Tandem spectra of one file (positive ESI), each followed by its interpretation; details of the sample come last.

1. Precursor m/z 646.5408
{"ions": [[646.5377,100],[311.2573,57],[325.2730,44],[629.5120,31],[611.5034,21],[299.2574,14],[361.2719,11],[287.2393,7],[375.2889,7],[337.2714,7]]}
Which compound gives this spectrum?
Likely formula C40H68O5 ([M+NH4]+, ion C40H72NO5+). Class: Glycerolipids. (p = 0.80). Eluted at 447 s.
Peak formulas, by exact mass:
  299.2574 C18H35O3+
  311.2573 C19H35O3+
  325.2730 C20H37O3+
  375.2889 C24H39O3+
  611.5034 C40H67O4+ (H2O + NH3 lost)
  629.5120 C40H69O5+ (NH3 lost)
  646.5377 C40H72NO5+ precursor

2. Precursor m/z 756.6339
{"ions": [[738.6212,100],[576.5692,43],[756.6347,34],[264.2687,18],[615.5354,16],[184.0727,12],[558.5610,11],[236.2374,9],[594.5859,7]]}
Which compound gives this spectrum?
Ion formula C44H86NO8+; adduct and structure open. Eluted at 447 s.

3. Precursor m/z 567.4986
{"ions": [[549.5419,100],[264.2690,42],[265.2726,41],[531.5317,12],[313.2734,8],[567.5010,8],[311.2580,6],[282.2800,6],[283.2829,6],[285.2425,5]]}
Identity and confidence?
Ion formula C35H67O5+; adduct and structure open. Some main peaks are unassigned, so the spectrum may be mixed. Eluted at 449 s.

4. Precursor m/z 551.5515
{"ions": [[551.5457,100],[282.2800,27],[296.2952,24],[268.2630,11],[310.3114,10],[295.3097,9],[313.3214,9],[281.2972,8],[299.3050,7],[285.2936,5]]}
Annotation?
[M+H]+ of C35H70N2O2; a weak lead is N-[2-(hexadecanoylamino)ethyl]heptadecanamide, CCCCCCCCCCCCCCCCC(=O)NCCNC(=O)CCCCCCCCCCCCCCC or something close to it. Class: Fatty Acyls. (p = 0.57). Eluted at 451 s.
Ranked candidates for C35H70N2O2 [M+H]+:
  N-[2-(hexadecanoylamino)ethyl]heptadecanamide, CCCCCCCCCCCCCCCCC(=O)NCCNC(=O)CCCCCCCCCCCCCCC, p=0.57
  N-[3-(hexadecanoylamino)propyl]hexadecanamide, CCCCCCCCCCCCCCCC(=O)NCCCNC(=O)CCCCCCCCCCCCCCC, p=0.08
  not listed, p=0.35
Peak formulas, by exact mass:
  268.2630 C17H34NO+
  281.2972 C18H37N2+
  282.2800 C18H36NO+
  295.3097 C19H39N2+
  296.2952 C19H38NO+
  299.3050 C18H39N2O+
  310.3114 C20H40NO+
  313.3214 C19H41N2O+
  551.5457 C35H71N2O2+ precursor

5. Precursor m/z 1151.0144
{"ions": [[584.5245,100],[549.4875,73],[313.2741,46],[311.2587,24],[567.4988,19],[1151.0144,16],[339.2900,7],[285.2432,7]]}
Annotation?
Ion formula C70H136NO10+; adduct and structure open. This ion alone may not settle the call. Some main peaks are unassigned, so the spectrum may be mixed. Eluted at 453 s.

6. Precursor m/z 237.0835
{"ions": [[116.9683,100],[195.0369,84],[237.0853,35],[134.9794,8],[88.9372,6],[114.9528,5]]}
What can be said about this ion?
Probably not a sample metabolite as such: calcium adduct ion, CaC8H21O3S+. (p = 0.93). Eluted at 453 s.

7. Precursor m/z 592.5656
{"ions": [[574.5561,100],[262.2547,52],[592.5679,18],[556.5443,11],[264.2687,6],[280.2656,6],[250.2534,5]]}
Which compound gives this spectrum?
A weak lead: Cer 38:2;O2, C38H73NO3, [M+H]+. (p = 0.59). Eluted at 454 s.
Peak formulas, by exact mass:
  250.2534 C17H32N+
  262.2547 C18H32N+
  264.2687 C18H34N+
  556.5443 C38H70NO+ (2 H2O lost)
  574.5561 C38H72NO2+ (H2O lost)
  592.5679 C38H74NO3+ precursor

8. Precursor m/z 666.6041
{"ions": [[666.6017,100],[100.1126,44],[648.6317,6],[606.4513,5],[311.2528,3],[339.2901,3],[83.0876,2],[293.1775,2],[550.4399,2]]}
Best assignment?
Low-mass fragments fit 100.1126 C6H14N+. Formula candidates: C41H80NO5+ (score 0.54, explains 44%). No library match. Eluted at 455 s.

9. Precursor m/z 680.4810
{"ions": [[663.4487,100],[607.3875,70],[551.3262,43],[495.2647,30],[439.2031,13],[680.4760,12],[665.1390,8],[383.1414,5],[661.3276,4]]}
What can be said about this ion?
Ion formula C42H67NO4P+; adduct and structure open. This ion alone may not settle the call. Eluted at 459 s.

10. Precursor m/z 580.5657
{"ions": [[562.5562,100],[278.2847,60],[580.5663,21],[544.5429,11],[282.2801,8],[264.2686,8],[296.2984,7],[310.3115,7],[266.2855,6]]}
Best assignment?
A weak lead: Cer 37:1;O2, C37H73NO3, [M+H]+. (p = 0.57). Eluted at 462 s.
Peak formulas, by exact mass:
  264.2686 C18H34N+
  266.2855 C18H36N+
  278.2847 C19H36N+
  282.2801 C18H36NO+
  310.3115 C20H40NO+
  562.5562 C37H72NO2+ (H2O lost)
  580.5663 C37H74NO3+ precursor

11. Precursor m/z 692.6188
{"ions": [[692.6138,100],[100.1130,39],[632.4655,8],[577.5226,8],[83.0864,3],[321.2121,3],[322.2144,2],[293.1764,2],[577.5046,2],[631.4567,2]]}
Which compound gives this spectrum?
Low-mass fragments fit 100.1130 C6H14N+, 83.0864 C6H11+. No confident formula. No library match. Eluted at 463 s.

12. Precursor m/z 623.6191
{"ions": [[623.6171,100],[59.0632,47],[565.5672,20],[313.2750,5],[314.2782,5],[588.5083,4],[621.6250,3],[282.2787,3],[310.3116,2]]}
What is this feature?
Ion formula C38H79N4O2+; adduct and structure open. This ion alone may not settle the call. Eluted at 464 s.

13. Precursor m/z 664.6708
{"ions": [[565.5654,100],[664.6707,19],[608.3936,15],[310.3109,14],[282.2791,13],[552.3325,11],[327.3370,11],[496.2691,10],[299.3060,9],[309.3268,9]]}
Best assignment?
Formula candidates: C42H86N3O2+ (score 0.25, explains 62%). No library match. Eluted at 464 s.

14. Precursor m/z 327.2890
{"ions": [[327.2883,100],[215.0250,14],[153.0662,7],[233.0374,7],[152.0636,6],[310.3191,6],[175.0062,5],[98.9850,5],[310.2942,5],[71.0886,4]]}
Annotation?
Tentative composition C20H39O3+. The call may need more than this one scan. Eluted at 466 s.

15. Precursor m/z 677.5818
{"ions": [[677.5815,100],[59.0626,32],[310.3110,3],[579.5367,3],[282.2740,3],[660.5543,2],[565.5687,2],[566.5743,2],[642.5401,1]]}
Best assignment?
Tentative composition C41H77N2O5+. This ion alone may not settle the call. Eluted at 467 s.

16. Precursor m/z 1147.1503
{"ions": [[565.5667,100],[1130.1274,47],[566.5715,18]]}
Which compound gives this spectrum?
Ion formula C72H148N5O4+; adduct and structure open. This ion alone may not settle the call. Some main peaks are unassigned, so the spectrum may be mixed. Eluted at 468 s.

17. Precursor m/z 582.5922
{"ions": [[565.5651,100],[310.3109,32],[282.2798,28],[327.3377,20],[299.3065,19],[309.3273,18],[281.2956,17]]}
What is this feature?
[M+NH4]+ of C36H72N2O2; a weak lead is N-[2-(hexadecanoylamino)ethyl]octadecanamide, CCCCCCCCCCCCCCCCCC(=O)NCCNC(=O)CCCCCCCCCCCCCCC or something close to it. (p = 0.61). Eluted at 469 s.
Ranked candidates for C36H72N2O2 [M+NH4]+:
  N-[2-(hexadecanoylamino)ethyl]octadecanamide, CCCCCCCCCCCCCCCCCC(=O)NCCNC(=O)CCCCCCCCCCCCCCC, p=0.61
  not listed, p=0.39
Peak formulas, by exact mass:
  281.2956 C18H37N2+
  282.2798 C18H36NO+
  299.3065 C18H39N2O+
  309.3273 C20H41N2+
  310.3109 C20H40NO+
  327.3377 C20H43N2O+
  565.5651 C36H73N2O2+ (NH3 lost)

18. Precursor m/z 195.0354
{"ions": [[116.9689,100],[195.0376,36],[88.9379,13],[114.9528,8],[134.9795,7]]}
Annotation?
Likely inorganic or metal-containing ion. (p = 0.80). Eluted at 471 s.

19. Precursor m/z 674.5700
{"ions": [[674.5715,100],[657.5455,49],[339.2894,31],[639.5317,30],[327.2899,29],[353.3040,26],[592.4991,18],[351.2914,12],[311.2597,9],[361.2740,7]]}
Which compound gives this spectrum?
Tentative composition C42H76NO5+. Eluted at 475 s.
Peak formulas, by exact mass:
  311.2597 C19H35O3+
  327.2899 C20H39O3+
  339.2894 C21H39O3+
  351.2914 C22H39O3+
  353.3040 C22H41O3+
  361.2740 C23H37O3+
  657.5455 C42H73O5+ (NH3 lost)
  674.5715 C42H76NO5+ precursor

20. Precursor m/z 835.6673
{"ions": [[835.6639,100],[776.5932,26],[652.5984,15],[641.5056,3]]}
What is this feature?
Likely the lipid SM 42:2;O2 (C47H93N2O6P, [M+Na]+). (p = 0.81). Eluted at 476 s.
Peak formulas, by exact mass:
  641.5056 C36H70N2O5P+
  776.5932 C44H84NNaO6P+ (C3H9N lost)
  835.6639 C47H93N2NaO6P+ precursor

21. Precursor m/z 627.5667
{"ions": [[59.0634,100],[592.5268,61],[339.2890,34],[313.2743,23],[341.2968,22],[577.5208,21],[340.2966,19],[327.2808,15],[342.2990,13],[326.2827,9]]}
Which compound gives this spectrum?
Ion formula C37H75N2O5+; adduct and structure open. This ion alone may not settle the call. Eluted at 477 s.

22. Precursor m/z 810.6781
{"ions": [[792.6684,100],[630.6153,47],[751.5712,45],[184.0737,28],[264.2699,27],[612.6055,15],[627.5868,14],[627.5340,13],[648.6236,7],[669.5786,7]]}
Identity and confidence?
A weak lead: HexCer 42:2;O2, C48H91NO8, [M+H]+. (p = 0.54). Eluted at 478 s.
Peak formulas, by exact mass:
  184.0737 C9H12O4+•
  264.2699 C18H34N+
  792.6684 C48H90NO7+ (H2O lost)

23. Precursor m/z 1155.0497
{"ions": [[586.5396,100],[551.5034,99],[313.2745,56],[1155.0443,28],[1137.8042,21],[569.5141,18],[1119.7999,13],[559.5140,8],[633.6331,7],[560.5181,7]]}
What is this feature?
Ion formula C70H140NO10+; adduct and structure open. This ion alone may not settle the call. Some main peaks are unassigned, so the spectrum may be mixed. Eluted at 478 s.

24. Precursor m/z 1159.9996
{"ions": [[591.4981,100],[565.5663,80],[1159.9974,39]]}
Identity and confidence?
Ion formula C70H136NaO10+; adduct and structure open. This ion alone may not settle the call. Some main peaks are unassigned, so the spectrum may be mixed. Eluted at 479 s.

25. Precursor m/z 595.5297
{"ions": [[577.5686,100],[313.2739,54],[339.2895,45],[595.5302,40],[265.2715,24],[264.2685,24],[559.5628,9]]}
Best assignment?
Tentative composition C37H71O5+. Eluted at 479 s.

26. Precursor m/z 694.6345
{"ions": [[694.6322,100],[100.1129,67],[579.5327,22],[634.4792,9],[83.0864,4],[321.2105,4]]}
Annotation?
Formula candidates: C43H84NO5+ (score 0.84, explains 76%). Assuming C43H84NO5+: fragment formulas: 579.5327 C37H71O4+, 83.0864 C6H11+. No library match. Eluted at 480 s.

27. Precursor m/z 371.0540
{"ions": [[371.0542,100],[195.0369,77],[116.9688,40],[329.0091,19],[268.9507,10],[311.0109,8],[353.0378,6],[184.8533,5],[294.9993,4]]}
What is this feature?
Likely metal adduct ion. (p = 0.78). Eluted at 482 s.

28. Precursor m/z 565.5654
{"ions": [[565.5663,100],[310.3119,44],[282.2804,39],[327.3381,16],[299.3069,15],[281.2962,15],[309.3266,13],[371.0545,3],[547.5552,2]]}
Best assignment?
Likely N-[2-(hexadecanoylamino)ethyl]octadecanamide, CCCCCCCCCCCCCCCCCC(=O)NCCNC(=O)CCCCCCCCCCCCCCC or a close isomer (C36H72N2O2, [M+H]+). Class: Fatty Acyls. (p = 0.73). Eluted at 482 s.
Ranked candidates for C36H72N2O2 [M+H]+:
  N-[2-(hexadecanoylamino)ethyl]octadecanamide, CCCCCCCCCCCCCCCCCC(=O)NCCNC(=O)CCCCCCCCCCCCCCC, p=0.73
  not listed, p=0.27
Peak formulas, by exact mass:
  281.2962 C18H37N2+
  282.2804 C18H36NO+
  299.3069 C18H39N2O+
  309.3266 C20H41N2+
  310.3119 C20H40NO+
  327.3381 C20H43N2O+
  547.5552 C36H71N2O+ (H2O lost)
  565.5663 C36H73N2O2+ precursor

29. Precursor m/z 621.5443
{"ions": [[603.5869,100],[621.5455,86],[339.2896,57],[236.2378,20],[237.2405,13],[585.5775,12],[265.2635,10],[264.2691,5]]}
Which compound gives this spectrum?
Tentative composition C39H73O5+. Some main peaks are unassigned, so the spectrum may be mixed. Eluted at 484 s.

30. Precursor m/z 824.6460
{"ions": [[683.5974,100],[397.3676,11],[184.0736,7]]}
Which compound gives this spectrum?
Tentative composition C48H91NO7P+. (p = 0.66). Eluted at 485 s.
Peak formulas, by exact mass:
  184.0736 C5H15NO4P+
  397.3676 C25H49O3+
  683.5974 C45H79O4+

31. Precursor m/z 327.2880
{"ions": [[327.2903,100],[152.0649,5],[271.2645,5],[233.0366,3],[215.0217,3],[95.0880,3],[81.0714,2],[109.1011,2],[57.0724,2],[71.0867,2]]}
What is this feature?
Tentative composition C20H39O3+. Eluted at 489 s.

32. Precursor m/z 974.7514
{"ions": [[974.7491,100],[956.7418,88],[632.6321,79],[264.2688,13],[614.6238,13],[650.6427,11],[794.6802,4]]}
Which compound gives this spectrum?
A weak lead: Hex2Cer 42:1;O2, C54H103NO13, [M+H]+. (p = 0.54). Eluted at 491 s.
Peak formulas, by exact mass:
  264.2688 C18H34N+
  614.6238 C42H80NO+
  632.6321 C42H82NO2+
  650.6427 C42H84NO3+
  956.7418 C54H102NO12+ (H2O lost)
  974.7491 C54H104NO13+ precursor

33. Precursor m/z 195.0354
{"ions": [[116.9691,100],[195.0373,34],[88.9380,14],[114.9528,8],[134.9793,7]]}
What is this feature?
Likely inorganic or metal-containing ion. (p = 0.80). Eluted at 492 s.

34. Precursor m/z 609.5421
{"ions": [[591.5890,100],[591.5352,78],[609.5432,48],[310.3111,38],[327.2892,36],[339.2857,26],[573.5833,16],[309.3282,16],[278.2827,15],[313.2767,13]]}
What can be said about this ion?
Tentative composition C38H73O5+. A better scan would help confirm this. Some main peaks are unassigned, so the spectrum may be mixed. Eluted at 492 s.

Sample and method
Organism: Homo sapiens
Method: positive mode QTOF
Material: cultured liver cells
Strain: Huh-7
Title: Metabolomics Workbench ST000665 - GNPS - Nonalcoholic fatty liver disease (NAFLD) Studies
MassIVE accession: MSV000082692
